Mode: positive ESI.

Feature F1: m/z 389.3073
81.0700[28] "C6H9+"
93.0699[14] "C7H9+"
95.0855[26] "C7H11+"
107.0854[22] "C8H11+"
109.1012[23] "C8H13+"
121.1011[20]
133.1012[13] "C10H13+"
135.1167[24] "C10H15+"
147.1167[19] "C11H15+"
149.0961[59] "C10H13O+"
149.1325[19] "C11H17+"
161.1326[18] "C12H17+"
165.0910[100] "C10H13O2+"
166.0945[12]
177.0909[33] "C11H13O2+"
191.1063[14] "C12H15O2+"
201.1635[13] "C15H21+"
215.1796[15] "C16H23+"
321.2577[15] "C24H33+"
339.2686[15] "C24H35O+"
371.2948[96] "C25H39O2+"
372.2978[29]
Assignment: Best ion formula, uncertain: C25H41O3+. This scan alone may not settle the call. Observed at 5.4 min.

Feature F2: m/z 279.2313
57.0704[24] "C4H9+"
67.0546[30] "C5H7+"
69.0702[17] "C5H9+"
71.0858[82] "C5H11+"
81.0701[56] "C6H9+"
83.0857[20] "C6H11+"
93.0698[15] "C7H9+"
95.0855[45] "C7H11+"
99.0805[74] "C6H11O+"
107.0856[18] "C8H11+"
109.1010[27] "C8H13+"
121.1012[19]
135.1166[20] "C10H15+"
147.1167[77] "C11H15+"
149.0233[100]
153.1277[16] "C10H17O+"
163.1113[15] "C11H15O+"
163.1488[14] "C12H19+"
165.1275[23] "C11H17O+"
243.2101[26] "C18H27+"
261.2217[28] "C18H29O+"
279.2313[93] "C18H31O2+ (precursor)"
Assignment: The ion is C18H31O2+. Likely class: Fatty Acyls. Observed at 5.6 min.

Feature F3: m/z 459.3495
69.0702[20] "C5H9+"
81.0700[32] "C6H9+"
95.0855[33] "C7H11+"
107.0855[22] "C8H11+"
109.1011[40] "C8H13+"
119.0855[25] "C9H11+"
121.1011[24]
123.1167[20] "C9H15+"
135.1167[18] "C10H15+"
145.1010[20] "C11H13+"
147.1167[16] "C11H15+"
149.0961[100] "C10H13O+"
150.0997[17]
159.1170[17] "C12H15+"
165.0910[31] "C10H13O2+"
179.0702[18] "C10H11O3+"
187.1117[29] "C13H15O+"
189.1273[21] "C13H17O+"
423.3267[30] "C29H43O2+"
441.3405[19]
442.3365[17]
459.3501[46] "C29H47O4+ (precursor)"
Assignment: Best ion formula, uncertain: C29H47O4+. Observed at 5.1 min.

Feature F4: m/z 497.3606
57.0704[1] "C4H9+"
71.0858[2] "C5H11+"
81.0699[1] "C6H9+"
87.0441[1] "C4H7O2+"
89.0597[4]
95.0856[1] "C7H11+"
117.0546[1] "C5H9O3+"
133.0858[2]
175.1095[1] "C10H16NaO+"
207.0990[4] "C10H16NaO3+"
313.2491[3] "C20H34NaO+"
345.2399[5] "C20H34NaO3+"
346.2432[1]
435.3589[2] "C29H48NaO+"
455.3123[16] "C27H44NaO4+"
456.3154[6]
457.3230[2]
467.3494[7] "C29H48NaO3+"
468.3531[3]
479.3492[9] "C30H48NaO3+"
480.3523[3]
497.3609[100] "C30H50NaO4+ (precursor)"
Assignment: Best ion formula, uncertain: C30H50NaO4+. This scan alone may not settle the call. Observed at 5.4 min.
Ranked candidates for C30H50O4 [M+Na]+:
CC(C)=CCCC(C)=CC(O)CC(C)=CCCC1(C)C(CCCO)C(=C(C)C=O)CCC1(C)O 12%
Isoiridogermanal, CC(C)=CCCC(C)=CCC(O)C(C)=CCCC1(C)C(CCCO)C(=C(C)C=O)CCC1(C)O 6%
other 82%

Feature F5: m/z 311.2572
67.0546[21] "C5H7+"
69.0702[13] "C5H9+"
71.0858[100] "C5H11+"
81.0700[43] "C6H9+"
83.0857[11] "C6H11+"
93.0699[14] "C7H9+"
95.0855[42] "C7H11+"
99.0804[96] "C6H11O+"
107.0855[11] "C8H11+"
109.1012[18] "C8H13+"
121.1011[23]
123.1167[11] "C9H15+"
135.1166[14] "C10H15+"
139.1117[13] "C9H15O+"
147.1167[61] "C11H15+"
163.1480[13] "C12H19+"
165.1273[17] "C11H17O+"
243.2106[25] "C18H27+"
261.2211[29] "C18H29O+"
279.2313[94] "C18H31O2+"
280.2349[20]
311.2574[15] "C19H35O3+ (precursor)"
Assignment: Tentatively the lipid FA 18:2;O methyl ester (C19H34O3, [M+H]+). Observed at 5.3 min.

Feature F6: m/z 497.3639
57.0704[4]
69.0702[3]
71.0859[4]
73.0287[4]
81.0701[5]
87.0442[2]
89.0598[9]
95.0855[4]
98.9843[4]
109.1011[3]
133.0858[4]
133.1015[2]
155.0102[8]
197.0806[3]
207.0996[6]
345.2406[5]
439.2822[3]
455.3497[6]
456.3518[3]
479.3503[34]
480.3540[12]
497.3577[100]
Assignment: Low-mass fragments fit 133.1015 C10H13+, 109.1011 C8H13+, 95.0855 C7H11+, 89.0598 C4H9O2+, 87.0442 C4H7O2+, 81.0701 C6H9+, 73.0287 C3H5O2+, 71.0859 C5H11+, 69.0702 C5H9+, 57.0704 C4H9+. Commonly read as 89.0598 (polyethylene glycol unit), though other structures fit. Observed at 5.6 min.

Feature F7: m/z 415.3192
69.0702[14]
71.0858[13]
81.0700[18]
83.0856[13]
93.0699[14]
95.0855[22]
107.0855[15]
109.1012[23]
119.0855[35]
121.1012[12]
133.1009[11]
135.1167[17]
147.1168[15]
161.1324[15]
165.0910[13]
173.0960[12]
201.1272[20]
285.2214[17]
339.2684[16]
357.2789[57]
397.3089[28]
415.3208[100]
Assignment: Mass differences fit H2O to 397.3089. Low-mass fragments fit 161.1324 C12H17+, 147.1168 C11H15+, 135.1167 C10H15+, 133.1009 C10H13+, 119.0855 C9H11+, 109.1012 C8H13+, 107.0855 C8H11+, 95.0855 C7H11+, 93.0699 C7H9+, 83.0856 C6H11+, 81.0700 C6H9+, 71.0858 C5H11+, 69.0702 C5H9+. Observed at 5.4 min.

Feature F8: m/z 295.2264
67.0546[34] "C5H7+"
69.0702[30] "C5H9+"
79.0544[23] "C6H7+"
81.0336[19] "C5H5O+"
81.0701[40] "C6H9+"
83.0857[18] "C6H11+"
93.0699[37] "C7H9+"
95.0492[24] "C6H7O+"
95.0855[27] "C7H11+"
97.1011[18] "C7H13+"
105.0699[17] "C8H9+"
107.0855[32] "C8H11+"
109.1012[24] "C8H13+"
121.1011[19]
125.0960[16] "C8H13O+"
133.1011[23] "C10H13+"
135.1167[18] "C10H15+"
147.1168[17] "C11H15+"
151.1117[55] "C10H15O+"
161.1325[24] "C12H17+"
277.2157[100] "C18H29O2+"
278.2194[21]
Assignment: C18H31O3+; most likely C18H30O3 as [M+H]+. No structure assigned. Likely class: Fatty Acyls. Observed at 5.3 min.

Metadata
Sample origin: Rattus norvegicus
Instrument: Q Exactive
Material: feces
Dataset: ONR RatStudy
